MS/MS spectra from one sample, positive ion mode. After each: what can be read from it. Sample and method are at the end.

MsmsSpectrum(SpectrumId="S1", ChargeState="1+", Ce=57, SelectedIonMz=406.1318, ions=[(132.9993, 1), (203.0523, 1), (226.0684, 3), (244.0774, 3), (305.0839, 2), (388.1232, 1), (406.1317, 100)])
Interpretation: [M+Na]+ of C14H25NO11; a weak lead is Gal.beta.1-4GlcNAc, CC(=O)NC1C(O)OC(CO)C(OC2OC(CO)C(O)C(O)C2O)C1O or something close to it. Class: Organooxygen compounds. (p = 0.67). Observed at 511 s.
Peak assignments: 406.1317 = precursor; 305.0839 = C10H18NaO9+; 226.0684 = C8H13NNaO5+; 203.0523 = C6H12NaO6+
Structure candidates for C14H25NO11 [M+Na]+, most likely first: Gal.beta.1-4GlcNAc, CC(=O)NC1C(O)OC(CO)C(OC2OC(CO)C(O)C(O)C2O)C1O 0.67; Glycan Lacto-N-biose, CC(=O)NC1C(O)OC(CO)C(O)C1OC1OC(CO)C(O)C(O)C1O 0.04; beta-Galp-(1->6)-GlcNAcp, CC(=O)NC1C(O)OC(COC2OC(CO)C(O)C(O)C2O)C(O)C1O 0.04; something else 0.25

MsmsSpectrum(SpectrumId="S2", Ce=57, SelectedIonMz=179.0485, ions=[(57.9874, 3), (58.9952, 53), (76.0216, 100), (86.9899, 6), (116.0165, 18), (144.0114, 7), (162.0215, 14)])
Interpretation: [M+H]+ of C5H10N2O3S; a weak lead is Cys-gly, NC(CS)C(=O)NCC(=O)O or something close to it. Class: Carboxylic acids and derivatives. (p = 0.56). Observed at 510 s.
Peak assignments: 162.0215 = C5H8NO3S+ (loss of NH3); 144.0114 = C5H6NO2S+ (loss of H2O + NH3); 116.0165 = C4H6NOS+ (loss of CH5NO2); 86.9899 = C3H3OS+ (loss of C2H8N2O2); 76.0216 = C2H6NS+; 58.9952 = C2H3S+
Structure candidates for C5H10N2O3S [M+H]+, most likely first: Cys-gly, NC(CS)C(=O)NCC(=O)O 0.56; something else 0.44

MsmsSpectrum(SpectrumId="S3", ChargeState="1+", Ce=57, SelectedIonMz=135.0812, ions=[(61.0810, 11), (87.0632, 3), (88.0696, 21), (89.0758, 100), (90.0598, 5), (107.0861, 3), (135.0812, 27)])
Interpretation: Precursor loses CH2O2 to 89.0758, C2H2O3 to 61.0810. Formula: undetermined. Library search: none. Observed at 513 s.

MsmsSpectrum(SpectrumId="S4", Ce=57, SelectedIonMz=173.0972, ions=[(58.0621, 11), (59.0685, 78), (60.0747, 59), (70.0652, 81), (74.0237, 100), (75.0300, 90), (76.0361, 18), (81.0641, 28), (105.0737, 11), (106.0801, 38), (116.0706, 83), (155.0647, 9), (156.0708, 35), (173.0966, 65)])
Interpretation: Precursor loses NH3 to 156.0708. Formula: undetermined. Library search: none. Observed at 510 s.

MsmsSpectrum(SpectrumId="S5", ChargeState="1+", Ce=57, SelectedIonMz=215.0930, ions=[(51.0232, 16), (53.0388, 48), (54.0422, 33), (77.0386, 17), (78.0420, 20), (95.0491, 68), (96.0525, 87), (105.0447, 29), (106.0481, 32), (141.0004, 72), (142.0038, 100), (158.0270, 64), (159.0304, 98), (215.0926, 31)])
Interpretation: Precursor loses C4H8 to 159.0304. By mass alone: 105.0447 C6H5N2+, 95.0491 C6H7O+, 77.0386 C6H5+, 53.0388 C4H5+, 51.0232 C4H3+. Formula: undetermined. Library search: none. Observed at 511 s.

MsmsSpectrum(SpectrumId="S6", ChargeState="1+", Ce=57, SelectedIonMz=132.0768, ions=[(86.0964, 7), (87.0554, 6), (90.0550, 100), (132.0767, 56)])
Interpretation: Likely Creatine, CN(CC(=O)O)C(=N)N (C4H9N3O2, [M+H]+). Class: Carboxylic acids and derivatives. (p = 0.88). Observed at 512 s.
Peak assignments: 132.0767 = precursor; 90.0550 = C3H8NO2+ (loss of CH2N2); 87.0554 = C3H7N2O+ (loss of CH3NO)
Structure candidates for C4H9N3O2 [M+H]+, most likely first: Creatine, CN(CC(=O)O)C(=N)N 0.88; something else 0.12

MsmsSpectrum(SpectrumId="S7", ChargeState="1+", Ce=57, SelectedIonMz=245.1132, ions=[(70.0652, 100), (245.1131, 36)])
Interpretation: Likely Prolylglutamic acid, O=C(O)CCC(NC(=O)C1CCCN1)C(=O)O or a close isomer (C10H16N2O5, [M+H]+). Class: Carboxylic acids and derivatives. (p = 0.74). Observed at 512 s.
Peak assignments: 245.1131 = precursor; 70.0652 = C4H8N+
Structure candidates for C10H16N2O5 [M+H]+, most likely first: Prolylglutamic acid, O=C(O)CCC(NC(=O)C1CCCN1)C(=O)O 0.74; something else 0.26

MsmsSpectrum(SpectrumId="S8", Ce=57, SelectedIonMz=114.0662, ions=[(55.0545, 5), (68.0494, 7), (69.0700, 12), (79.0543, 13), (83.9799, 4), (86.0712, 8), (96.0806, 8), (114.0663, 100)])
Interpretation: Composition C4H8N3O+; not identified further. This scan alone may not settle the call. Observed at 511 s.

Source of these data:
Species: Homo sapiens; Rickettsia parkeri
Instrument: Thermo Q Exactive HF hybrid Orbitrap
Sample metadata: strain: A549; time: 4 days; material: A549 cells; treatment: Rickettsia parkeri infection; genotype: Rickettsia parkeri & human
Dataset: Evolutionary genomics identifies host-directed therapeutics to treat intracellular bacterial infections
